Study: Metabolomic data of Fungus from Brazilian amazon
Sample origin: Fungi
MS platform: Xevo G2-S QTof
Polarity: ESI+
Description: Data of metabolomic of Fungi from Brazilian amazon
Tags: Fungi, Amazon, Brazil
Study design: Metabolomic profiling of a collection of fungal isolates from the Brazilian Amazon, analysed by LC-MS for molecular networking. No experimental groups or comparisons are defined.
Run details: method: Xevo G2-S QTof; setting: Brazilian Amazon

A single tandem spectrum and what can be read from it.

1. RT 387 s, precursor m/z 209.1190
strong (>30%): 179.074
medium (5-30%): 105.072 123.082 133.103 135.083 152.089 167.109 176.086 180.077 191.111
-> Best ion formula, uncertain: C12H17O3+. Much of the strong signal is not assigned to this ion.
